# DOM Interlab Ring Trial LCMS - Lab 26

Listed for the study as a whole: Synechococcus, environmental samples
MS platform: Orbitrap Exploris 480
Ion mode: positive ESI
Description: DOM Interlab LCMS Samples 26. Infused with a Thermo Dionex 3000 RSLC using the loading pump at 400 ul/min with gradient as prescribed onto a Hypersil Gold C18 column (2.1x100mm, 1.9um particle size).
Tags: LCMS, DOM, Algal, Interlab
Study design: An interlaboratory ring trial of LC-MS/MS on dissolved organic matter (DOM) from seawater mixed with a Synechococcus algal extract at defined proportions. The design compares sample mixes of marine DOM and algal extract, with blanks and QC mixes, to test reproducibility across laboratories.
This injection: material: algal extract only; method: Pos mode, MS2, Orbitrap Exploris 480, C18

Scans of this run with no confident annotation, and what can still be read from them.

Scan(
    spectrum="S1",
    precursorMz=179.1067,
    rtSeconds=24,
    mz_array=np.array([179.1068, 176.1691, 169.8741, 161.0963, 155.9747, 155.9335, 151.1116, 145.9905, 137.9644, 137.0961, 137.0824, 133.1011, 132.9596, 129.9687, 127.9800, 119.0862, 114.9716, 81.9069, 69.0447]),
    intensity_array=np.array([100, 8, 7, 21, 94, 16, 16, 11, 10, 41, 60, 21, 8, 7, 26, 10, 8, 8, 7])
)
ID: Ion formula C11H15O2+; adduct and structure open. This scan alone may not settle the call.

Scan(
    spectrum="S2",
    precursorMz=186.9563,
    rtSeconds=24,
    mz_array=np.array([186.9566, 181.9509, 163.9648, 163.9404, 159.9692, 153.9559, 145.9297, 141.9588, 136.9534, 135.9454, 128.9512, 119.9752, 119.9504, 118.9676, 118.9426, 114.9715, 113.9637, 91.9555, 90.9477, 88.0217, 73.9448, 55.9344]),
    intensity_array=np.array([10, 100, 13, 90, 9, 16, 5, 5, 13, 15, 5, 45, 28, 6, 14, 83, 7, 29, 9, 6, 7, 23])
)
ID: Likely inorganic or metal-containing ion. (p = 0.80)

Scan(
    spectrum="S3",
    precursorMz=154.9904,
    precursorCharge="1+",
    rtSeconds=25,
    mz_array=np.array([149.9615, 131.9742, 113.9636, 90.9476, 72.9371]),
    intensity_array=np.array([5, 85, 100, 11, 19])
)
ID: Likely inorganic or metal-containing ion. (p = 0.80)

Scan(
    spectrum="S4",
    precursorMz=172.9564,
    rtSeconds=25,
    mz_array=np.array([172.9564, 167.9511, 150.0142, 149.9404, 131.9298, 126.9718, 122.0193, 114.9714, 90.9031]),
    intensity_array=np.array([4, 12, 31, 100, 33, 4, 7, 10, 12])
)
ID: Likely inorganic or metal-containing ion. (p = 0.80)

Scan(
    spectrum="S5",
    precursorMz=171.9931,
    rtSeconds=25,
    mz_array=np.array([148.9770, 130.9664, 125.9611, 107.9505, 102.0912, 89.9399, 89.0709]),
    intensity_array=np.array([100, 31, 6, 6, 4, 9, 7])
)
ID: Likely inorganic or metal-containing ion. (p = 0.80)

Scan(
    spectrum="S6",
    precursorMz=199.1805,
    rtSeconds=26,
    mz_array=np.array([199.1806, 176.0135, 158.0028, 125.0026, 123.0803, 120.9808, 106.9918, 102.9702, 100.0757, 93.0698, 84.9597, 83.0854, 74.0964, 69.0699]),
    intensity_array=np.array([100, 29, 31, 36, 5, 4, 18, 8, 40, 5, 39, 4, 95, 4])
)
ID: Ion C11H23N2O+, likely [M+H]+ of C11H22N2O; structure open.

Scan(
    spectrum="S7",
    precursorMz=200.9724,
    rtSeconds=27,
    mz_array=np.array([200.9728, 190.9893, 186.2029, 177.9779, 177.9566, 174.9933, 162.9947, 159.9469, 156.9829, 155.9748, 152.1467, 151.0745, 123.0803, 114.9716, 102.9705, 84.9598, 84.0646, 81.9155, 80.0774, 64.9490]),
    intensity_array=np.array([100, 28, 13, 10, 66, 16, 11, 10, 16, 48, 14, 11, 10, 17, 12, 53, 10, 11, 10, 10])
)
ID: Likely inorganic or metal-containing ion. This scan alone may not settle the call. (p = 0.78)

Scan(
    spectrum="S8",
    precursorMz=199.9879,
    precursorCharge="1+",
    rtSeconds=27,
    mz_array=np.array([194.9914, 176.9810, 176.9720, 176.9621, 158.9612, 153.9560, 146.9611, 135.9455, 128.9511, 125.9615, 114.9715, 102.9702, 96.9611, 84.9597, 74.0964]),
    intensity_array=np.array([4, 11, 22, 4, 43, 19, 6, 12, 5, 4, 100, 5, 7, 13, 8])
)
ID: Likely inorganic or metal-containing ion. (p = 0.80)

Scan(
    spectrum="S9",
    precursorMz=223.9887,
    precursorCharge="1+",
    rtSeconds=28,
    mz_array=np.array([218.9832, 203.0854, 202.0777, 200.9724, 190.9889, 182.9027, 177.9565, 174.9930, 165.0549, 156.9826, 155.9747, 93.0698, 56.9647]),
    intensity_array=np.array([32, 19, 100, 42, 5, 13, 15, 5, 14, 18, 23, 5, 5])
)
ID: Likely metal adduct ion. (p = 0.80)

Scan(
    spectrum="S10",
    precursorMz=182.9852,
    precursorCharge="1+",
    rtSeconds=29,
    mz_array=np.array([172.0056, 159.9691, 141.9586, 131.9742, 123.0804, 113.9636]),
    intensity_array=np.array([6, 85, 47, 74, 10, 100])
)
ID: Likely inorganic or metal-containing ion. (p = 0.80)

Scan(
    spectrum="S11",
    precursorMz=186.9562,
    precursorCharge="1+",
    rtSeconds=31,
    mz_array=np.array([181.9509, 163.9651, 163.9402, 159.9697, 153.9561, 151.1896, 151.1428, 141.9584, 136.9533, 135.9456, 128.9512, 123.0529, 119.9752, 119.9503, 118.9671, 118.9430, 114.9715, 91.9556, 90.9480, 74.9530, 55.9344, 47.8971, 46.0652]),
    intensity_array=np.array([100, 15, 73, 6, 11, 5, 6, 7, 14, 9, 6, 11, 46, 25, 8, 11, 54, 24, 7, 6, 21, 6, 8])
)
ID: Likely inorganic or metal-containing ion. (p = 0.80)

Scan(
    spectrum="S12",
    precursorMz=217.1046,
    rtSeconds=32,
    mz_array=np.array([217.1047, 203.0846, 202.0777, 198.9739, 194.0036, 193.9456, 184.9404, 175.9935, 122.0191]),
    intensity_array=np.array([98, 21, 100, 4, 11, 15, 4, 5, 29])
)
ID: Likely inorganic or metal-containing ion. This scan alone may not settle the call. (p = 0.78)

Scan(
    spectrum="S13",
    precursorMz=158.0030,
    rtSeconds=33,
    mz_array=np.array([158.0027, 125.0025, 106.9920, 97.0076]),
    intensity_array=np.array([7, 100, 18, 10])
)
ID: Likely inorganic or metal-containing ion. This scan alone may not settle the call. (p = 0.74)

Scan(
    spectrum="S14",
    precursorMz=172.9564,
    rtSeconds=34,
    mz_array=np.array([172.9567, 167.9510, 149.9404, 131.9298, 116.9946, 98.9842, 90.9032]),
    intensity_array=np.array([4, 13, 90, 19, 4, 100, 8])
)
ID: Likely inorganic or metal-containing ion. (p = 0.80)

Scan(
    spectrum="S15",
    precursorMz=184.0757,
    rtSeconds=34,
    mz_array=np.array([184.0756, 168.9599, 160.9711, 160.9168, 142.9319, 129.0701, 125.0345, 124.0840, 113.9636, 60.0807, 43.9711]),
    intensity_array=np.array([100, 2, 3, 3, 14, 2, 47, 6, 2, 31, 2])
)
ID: Likely inorganic or metal-containing ion. This scan alone may not settle the call. (p = 0.78)

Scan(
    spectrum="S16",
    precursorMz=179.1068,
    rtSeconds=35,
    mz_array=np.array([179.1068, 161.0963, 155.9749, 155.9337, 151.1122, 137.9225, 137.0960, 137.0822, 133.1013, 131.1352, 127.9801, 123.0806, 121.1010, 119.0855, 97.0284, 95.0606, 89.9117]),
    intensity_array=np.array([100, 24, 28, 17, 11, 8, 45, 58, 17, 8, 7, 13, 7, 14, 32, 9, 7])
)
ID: Ion formula C11H15O2+; adduct and structure open. (p = 0.99).
Peak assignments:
- 179.1068 C11H15O2+ precursor
- 161.0963 C11H13O+
- 151.1122 C10H15O+
- 137.0960 C9H13O+
- 133.1013 C10H13+
- 123.0806 C8H11O+
- 121.1010 C9H13+
- 119.0855 C9H11+
- 97.0284 C5H5O2+

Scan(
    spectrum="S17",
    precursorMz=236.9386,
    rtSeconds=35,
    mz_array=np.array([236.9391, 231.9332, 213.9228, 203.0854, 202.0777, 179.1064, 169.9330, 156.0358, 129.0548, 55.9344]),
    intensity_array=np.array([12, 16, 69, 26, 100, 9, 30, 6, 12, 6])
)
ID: Likely inorganic or metal-containing ion. (p = 0.80)

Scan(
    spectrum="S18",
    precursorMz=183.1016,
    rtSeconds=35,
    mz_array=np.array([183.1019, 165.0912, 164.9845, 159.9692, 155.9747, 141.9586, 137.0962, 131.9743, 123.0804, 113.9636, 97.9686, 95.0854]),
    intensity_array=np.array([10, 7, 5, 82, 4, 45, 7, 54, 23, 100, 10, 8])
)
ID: Ion formula C10H15O3+; adduct and structure open. This scan alone may not settle the call. Some main peaks are unassigned, so the spectrum may be mixed.

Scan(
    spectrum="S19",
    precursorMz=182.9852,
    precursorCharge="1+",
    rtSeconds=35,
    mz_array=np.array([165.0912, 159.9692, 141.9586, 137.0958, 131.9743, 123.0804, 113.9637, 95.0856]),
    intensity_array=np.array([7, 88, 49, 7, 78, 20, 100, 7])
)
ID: Likely inorganic or metal-containing ion. This scan alone may not settle the call. (p = 0.78)
